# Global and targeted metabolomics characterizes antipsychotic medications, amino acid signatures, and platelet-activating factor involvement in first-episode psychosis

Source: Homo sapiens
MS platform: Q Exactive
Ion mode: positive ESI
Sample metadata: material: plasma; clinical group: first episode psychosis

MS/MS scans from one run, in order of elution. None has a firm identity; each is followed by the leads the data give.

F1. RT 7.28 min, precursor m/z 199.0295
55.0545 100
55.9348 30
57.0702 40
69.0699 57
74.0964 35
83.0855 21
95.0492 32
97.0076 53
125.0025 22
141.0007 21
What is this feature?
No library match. Formula: undetermined.

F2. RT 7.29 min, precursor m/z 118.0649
50.0155 34 C4H2+•
51.0233 67 C4H3+ (C4H5N lost)
53.0024 6
53.0389 34 C4H5+ (C4H3N lost)
58.0654 34
65.0023 10
77.0384 17 C6H5+ (C2H3N lost)
95.0491 81
105.0447 17
118.0650 100 C8H8N+ (precursor)
Identity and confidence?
Ion formula C8H8N+; adduct and structure open.

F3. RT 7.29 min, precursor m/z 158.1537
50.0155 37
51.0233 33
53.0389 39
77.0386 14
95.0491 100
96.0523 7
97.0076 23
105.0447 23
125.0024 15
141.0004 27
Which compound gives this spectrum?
Tentative composition C9H20NO+. This spectrum alone may not be enough to confirm it. Some main peaks are unassigned, so the spectrum may be mixed.

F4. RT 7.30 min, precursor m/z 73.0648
53.0025 2
53.0391 3
53.7118 2
55.0545 100 C4H7+ (H2O lost)
55.9347 2
58.9981 4
59.5215 5
60.9578 5
71.0293 5
73.0649 16 C4H9O+ (precursor)
What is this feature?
C4H9O+; most likely C4H8O as [M+H]+. No structure assigned.
Structure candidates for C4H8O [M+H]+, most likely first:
  Tetrahydrofuran, C1CCOC1 0.34
  Butanone, CCC(C)=O 0.08
  2-methylpropanal, CC(C)C=O 0.06
  Cyclobutanol, OC1CCC1 0.03
  not listed 0.49

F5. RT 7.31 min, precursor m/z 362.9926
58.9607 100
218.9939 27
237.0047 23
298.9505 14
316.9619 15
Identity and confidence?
Reads as inorganic or metal-containing ion.

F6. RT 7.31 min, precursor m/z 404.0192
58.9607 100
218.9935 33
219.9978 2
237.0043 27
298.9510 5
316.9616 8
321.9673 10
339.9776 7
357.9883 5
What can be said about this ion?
Reads as inorganic or metal-containing ion.

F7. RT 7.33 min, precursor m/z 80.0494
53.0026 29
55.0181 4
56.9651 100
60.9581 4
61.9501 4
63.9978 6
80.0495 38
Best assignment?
Tentative composition C5H6N+. This scan alone may not settle the call. Some main peaks are unassigned, so the spectrum may be mixed.

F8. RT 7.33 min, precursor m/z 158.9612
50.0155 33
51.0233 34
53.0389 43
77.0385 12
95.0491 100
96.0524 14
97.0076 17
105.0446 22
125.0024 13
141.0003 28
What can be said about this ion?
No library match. Formula: undetermined.

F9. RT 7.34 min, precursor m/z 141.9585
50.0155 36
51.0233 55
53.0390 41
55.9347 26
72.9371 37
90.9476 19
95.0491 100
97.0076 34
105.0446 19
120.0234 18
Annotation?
Likely iron adduct ion: FeC3H4NO2+.

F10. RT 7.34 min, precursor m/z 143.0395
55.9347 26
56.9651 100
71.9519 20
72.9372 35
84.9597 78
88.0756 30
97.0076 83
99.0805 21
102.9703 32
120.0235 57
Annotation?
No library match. Formula: undetermined.

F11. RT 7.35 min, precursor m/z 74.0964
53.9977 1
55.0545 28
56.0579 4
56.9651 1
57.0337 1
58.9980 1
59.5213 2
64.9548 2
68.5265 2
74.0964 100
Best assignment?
Tentative composition C4H12N+.

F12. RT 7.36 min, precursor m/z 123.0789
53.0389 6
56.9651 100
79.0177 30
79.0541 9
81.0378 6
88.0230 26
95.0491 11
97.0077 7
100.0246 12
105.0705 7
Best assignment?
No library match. Formula: undetermined. Fragments with one fitting formula: 95.0491 C6H7O+, 79.0541 C6H7+, 79.0177 C5H3O+, 53.0389 C4H5+.

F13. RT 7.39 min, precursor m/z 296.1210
68.9794 9 C3HS+
70.0652 13 C4H8N+
89.0385 10 C7H5+
113.0385 8 C9H5+ (C8H13N3S lost)
139.0541 23 C11H7+ (C6H11N3S lost)
164.0493 10
210.0371 53 C13H8NS+ (piece *C1=Nc2ccccc2Sc2ccccc21)
221.1072 14 C15H13N2+ (C2H5NS lost)
253.0791 18 C15H13N2S+ (C2H5N lost)
296.1214 100 C17H18N3S+ (precursor)
Identity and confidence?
Likely c1ccc2c(c1)N=C(N1CCNCC1)c1ccccc1S2 (C17H17N3S, [M+H]+). Likely class: Benzothiazepines.
Structure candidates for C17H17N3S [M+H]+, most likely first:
  c1ccc2c(c1)N=C(N1CCNCC1)c1ccccc1S2 0.72
  not listed 0.28

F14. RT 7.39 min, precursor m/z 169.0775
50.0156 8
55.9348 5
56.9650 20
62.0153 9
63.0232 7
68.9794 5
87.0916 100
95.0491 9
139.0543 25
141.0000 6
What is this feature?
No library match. Formula: undetermined. Fragments with one fitting formula: 63.0232 C5H3+.

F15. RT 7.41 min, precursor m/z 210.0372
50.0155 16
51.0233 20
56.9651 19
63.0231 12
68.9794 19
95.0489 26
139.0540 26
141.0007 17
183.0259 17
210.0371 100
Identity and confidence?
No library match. Formula: undetermined. Losses from the precursor: HCN to 183.0259. Fragments with one fitting formula: 51.0233 C4H3+.

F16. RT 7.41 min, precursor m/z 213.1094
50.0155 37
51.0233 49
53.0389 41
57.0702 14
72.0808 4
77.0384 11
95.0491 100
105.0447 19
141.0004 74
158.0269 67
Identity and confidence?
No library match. Formula: undetermined. Fragments with one fitting formula: 105.0447 C6H5N2+, 57.0702 C4H9+.

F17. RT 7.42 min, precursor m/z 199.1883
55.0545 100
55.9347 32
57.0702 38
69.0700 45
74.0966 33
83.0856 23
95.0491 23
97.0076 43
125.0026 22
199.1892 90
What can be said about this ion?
C12H24NO+; most likely C12H23NO as [M+H]+. No structure assigned. What was isolated is the M+1 isotope of that ion.

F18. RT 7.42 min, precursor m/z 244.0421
53.0388 4
56.9650 4
63.0233 8 C5H3+ (C8H7NO2S lost)
80.0494 45 C5H6N+ (C8H4O2S lost)
108.0443 100 C6H6NO+ (C7H4OS lost)
155.8677 4
167.0718 5
196.0756 9 C13H10NO+ (OS lost)
199.0453 24 C12H9NS+•
244.0426 16 C13H10NO2S+ (precursor)
What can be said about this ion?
C13H10NO2S+; most likely C13H9NO2S as [M+H]+. No structure assigned.

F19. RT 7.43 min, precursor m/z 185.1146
53.0026 12
55.0545 93 C4H7+ (C4H11NaO3 lost)
55.9347 17
56.9651 66
57.0702 62 C4H9+ (C4H9NaO3 lost)
69.0699 77 C5H9+ (C3H9NaO3 lost)
83.0851 16 C6H11+ (C2H7NaO3 lost)
84.9598 40
112.0758 14
185.1146 100 C8H18NaO3+ (precursor)
What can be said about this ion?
Tentative composition C8H18NaO3+. This scan alone may not settle the call.

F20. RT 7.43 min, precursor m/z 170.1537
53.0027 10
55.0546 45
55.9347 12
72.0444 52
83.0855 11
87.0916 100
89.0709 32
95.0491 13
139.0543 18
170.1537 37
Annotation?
C10H20NO+; most likely C10H19NO as [M+H]+. No structure assigned. Some main peaks are unassigned, so the spectrum may be mixed.

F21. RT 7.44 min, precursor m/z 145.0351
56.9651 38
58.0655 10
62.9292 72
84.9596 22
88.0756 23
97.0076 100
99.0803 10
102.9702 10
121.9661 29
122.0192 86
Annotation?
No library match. Formula: undetermined.

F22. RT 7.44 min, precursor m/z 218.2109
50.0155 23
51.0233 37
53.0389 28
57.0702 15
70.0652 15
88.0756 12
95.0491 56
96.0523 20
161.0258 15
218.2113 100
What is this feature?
Tentative composition C12H28NO2+.

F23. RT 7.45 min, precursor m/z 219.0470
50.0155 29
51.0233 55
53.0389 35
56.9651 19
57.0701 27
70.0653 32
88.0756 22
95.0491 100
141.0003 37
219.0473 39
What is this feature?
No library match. Formula: undetermined. Losses from the precursor: C6H6 to 141.0003. Fragments with one fitting formula: 95.0491 C6H7O+, 53.0389 C4H5+, 51.0233 C4H3+.

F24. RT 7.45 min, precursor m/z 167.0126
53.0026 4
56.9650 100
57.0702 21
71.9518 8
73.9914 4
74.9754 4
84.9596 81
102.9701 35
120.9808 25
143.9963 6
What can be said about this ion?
Reads as inorganic or metal-containing ion.

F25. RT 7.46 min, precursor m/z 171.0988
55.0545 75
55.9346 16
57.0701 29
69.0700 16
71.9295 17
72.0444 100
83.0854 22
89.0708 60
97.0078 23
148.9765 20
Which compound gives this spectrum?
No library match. Formula: undetermined. Fragments with one fitting formula: 57.0701 C4H9+.

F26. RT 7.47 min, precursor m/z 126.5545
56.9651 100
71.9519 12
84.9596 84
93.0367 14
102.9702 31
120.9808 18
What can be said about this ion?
Reads as inorganic or metal-containing ion.

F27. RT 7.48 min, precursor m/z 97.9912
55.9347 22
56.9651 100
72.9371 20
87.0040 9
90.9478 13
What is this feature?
Reads as inorganic or metal-containing ion.

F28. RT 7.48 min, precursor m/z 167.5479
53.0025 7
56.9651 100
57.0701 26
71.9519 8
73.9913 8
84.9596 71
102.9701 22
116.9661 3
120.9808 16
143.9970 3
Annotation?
Reads as inorganic or metal-containing ion.

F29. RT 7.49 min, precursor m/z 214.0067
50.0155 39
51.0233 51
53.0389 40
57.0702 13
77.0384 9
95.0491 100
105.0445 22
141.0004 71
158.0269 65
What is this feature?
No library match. Formula: undetermined.

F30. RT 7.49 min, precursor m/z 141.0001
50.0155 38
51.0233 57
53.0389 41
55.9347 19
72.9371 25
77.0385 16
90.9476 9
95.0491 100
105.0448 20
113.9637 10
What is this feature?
Ion formula C6H5O2S+; adduct and structure open. Possibly formed in the source. Some main peaks are unassigned, so the spectrum may be mixed.

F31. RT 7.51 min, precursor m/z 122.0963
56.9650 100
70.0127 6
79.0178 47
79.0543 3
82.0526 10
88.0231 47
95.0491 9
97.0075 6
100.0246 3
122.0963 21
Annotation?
Tentative composition C8H12N+. This scan alone may not settle the call. Some main peaks are unassigned, so the spectrum may be mixed.

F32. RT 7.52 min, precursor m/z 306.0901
51.0233 11 C4H3+
53.0389 6 C4H5+
65.0387 24 C5H5+
81.0333 6 C5H5O+
95.0490 11 C6H7O+
109.0284 19 C6H5O2+ (C8H11N3OS lost)
120.0806 32 C8H10N+ (piece *c1ccc(N(C)C)cc1)
121.0887 49 C8H11N+•
185.0014 14 C6H5N2O3S+ (piece *N=Nc1ccc(S(=O)(=O)O)cc1)
306.0908 100 C14H16N3O3S+ (precursor)
Annotation?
Likely 4-[[4-(dimethylamino)phenyl]diazenyl]benzenesulfonic acid, CN(C)c1ccc(N=Nc2ccc(S(=O)(=O)O)cc2)cc1 (C14H15N3O3S, [M+H]+). Likely class: Organonitrogen compounds.
Structure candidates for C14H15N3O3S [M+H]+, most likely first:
  4-[[4-(dimethylamino)phenyl]diazenyl]benzenesulfonic acid, CN(C)c1ccc(N=Nc2ccc(S(=O)(=O)O)cc2)cc1 0.74
  not listed 0.26

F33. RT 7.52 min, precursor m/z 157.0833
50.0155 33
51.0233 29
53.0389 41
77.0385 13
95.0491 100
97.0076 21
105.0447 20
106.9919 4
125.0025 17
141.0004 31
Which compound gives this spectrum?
Tentative composition C6H14NaO3+. This spectrum alone may not be enough to confirm it.

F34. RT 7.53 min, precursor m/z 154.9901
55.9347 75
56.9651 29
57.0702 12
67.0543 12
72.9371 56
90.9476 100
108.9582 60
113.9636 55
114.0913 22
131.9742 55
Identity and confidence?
Reads as inorganic or metal-containing ion.
